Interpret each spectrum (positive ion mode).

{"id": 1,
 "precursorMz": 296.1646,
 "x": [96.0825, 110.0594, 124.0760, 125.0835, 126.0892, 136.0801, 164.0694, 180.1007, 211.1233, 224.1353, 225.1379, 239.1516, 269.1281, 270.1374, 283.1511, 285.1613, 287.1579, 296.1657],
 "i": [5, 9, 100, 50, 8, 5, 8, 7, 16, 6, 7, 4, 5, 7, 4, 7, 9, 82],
 "ann": ["", "C6H8NO+", "C7H10NO+", "", "", "", "C9H10NO2+", "C10H14NO2+", "", "", "", "", "", "", "", "", "", "C19H22NO2+ (precursor)"]}
Annotation: C19H22NO2+; most likely C19H21NO2 as [M+H]+. No structure assigned. A better scan would help confirm this. (p = 0.70). Retention 3.6 min.

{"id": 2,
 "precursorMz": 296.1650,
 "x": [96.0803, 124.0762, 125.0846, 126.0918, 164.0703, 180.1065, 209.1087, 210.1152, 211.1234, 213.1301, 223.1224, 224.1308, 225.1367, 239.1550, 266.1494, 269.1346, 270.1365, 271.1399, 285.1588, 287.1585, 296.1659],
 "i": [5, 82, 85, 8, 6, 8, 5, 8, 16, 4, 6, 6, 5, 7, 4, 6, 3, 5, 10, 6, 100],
 "ann": ["C6H10N+", "C7H10NO+", "", "C7H12NO+", "C9H10NO2+", "", "", "", "", "", "", "", "", "", "", "", "", "", "", "", "C19H22NO2+ (precursor)"]}
Annotation: C19H22NO2+; most likely C19H21NO2 as [M+H]+. No structure assigned. A better scan would help confirm this. (p = 0.70). Retention 3.6 min.

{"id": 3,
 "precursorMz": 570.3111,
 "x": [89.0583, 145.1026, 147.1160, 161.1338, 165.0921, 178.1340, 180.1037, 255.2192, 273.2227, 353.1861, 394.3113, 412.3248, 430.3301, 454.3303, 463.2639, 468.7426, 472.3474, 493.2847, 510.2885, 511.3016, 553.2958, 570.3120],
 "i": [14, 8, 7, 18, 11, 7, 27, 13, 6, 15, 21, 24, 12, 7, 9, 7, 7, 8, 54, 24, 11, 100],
 "ann": ["", "", "C11H15+", "C12H17+", "C10H13O2+", "", "", "", "", "", "", "", "C27H44NO3+", "", "", "", "", "C24H45O8S+", "C27H44NO6S+", "", "", "C29H48NO8S+ (precursor)"]}
Annotation: Ion formula probably C29H48NO8S+. A better scan would help confirm this. (p = 0.78). Retention 3.6 min.

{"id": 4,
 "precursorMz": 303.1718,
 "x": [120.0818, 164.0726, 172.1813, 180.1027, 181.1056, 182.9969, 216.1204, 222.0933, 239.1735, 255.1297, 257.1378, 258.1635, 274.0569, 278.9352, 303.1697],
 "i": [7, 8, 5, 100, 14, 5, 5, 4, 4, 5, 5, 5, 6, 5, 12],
 "ann": ["C8H10N+", "", "", "C10H14NO2+", "", "", "", "", "", "", "", "", "", "", "C17H23N2O3+ (precursor)"]}
Annotation: C17H23N2O3+; most likely C17H22N2O3 as [M+H]+. No structure assigned. A better scan would help confirm this. (p = 0.77). Retention 3.6 min.

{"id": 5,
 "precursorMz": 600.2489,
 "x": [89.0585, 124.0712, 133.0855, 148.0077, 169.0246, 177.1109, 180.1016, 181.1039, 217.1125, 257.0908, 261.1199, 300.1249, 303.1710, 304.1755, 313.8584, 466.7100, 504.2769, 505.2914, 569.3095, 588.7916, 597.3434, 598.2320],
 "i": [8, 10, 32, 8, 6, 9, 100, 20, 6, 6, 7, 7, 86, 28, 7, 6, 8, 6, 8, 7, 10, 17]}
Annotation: Low-mass fragments fit 89.0585 C4H9O2+. Retention 3.6 min.

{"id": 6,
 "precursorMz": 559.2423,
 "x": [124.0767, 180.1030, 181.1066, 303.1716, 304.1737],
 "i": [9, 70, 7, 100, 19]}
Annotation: Candidate ion formulas, none certain: C30H36N2NaO7+ (94% of fragment height). Low-mass fragments fit 124.0767 C7H10NO+. Retention 3.6 min.

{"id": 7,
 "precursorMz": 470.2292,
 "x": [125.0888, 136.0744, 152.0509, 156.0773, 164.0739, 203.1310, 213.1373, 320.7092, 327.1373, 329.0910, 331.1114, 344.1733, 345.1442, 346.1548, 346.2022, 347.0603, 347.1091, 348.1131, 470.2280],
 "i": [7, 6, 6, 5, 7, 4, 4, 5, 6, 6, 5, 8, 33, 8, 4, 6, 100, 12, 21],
 "ann": ["", "", "", "C6H10N3O2+", "", "", "C14H17N2+", "", "C23H19O2+", "", "", "", "C18H21N2O5+", "", "C20H28NO4+", "", "", "", "C25H32N3O6+ (precursor)"]}
Annotation: Ion formula probably C25H32N3O6+. (p = 0.57). Retention 3.7 min.

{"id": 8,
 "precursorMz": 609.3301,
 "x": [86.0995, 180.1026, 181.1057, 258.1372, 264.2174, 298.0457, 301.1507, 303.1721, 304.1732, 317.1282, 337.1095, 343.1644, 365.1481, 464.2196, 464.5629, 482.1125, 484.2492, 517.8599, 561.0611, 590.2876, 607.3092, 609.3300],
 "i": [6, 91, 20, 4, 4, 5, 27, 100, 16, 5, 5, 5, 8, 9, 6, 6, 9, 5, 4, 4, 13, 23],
 "ann": ["", "C10H14NO2+", "", "", "C13H30NO4+", "C14H8N3O5+", "C12H21N4O5+", "", "", "C20H17N2O2+", "C20H17O5+", "C19H23N2O4+", "", "", "", "", "C31H34NO4+", "", "", "", "", "C33H45N4O7+ (precursor)"]}
Annotation: C33H45N4O7+; most likely C33H44N4O7 as [M+H]+. No structure assigned. Class: Tetrapyrroles and derivatives. A better scan would help confirm this. (p = 0.81). Retention 3.8 min.
Possible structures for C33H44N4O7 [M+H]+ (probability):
- CCC1=C(C)C(Cc2[nH]c(Cc3[nH]c(CC4NC(=O)C(C)=C4CCO)c(C)c3CCC(=O)O)c(CCC(=O)O)c2C)NC1=O: 0.25
- CC=C1C(=O)NC(Cc2[nH]c(Cc3[nH]c(=CC4NC(=O)C(C)C4CC)c(=CO)c3CCC(=O)O)c(CCC(=O)O)c2C)C1C: 0.03
- CCC1C(=O)NC(Cc2[nH]c(Cc3[nH]c(C=C4NC(=O)C(C)C4CC)c(C)c3CCC(=O)O)c(CCC(=O)O)c2C)C1=CO: 0.03
- none of these: 0.69

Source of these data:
Species: Homo sapiens
Instrument: impact
Time: day 18
Material: feces
Clinical group: healthy
Extract: ethanol-water (9:1)
Method: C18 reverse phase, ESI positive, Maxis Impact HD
Study: Malawi Legume Study
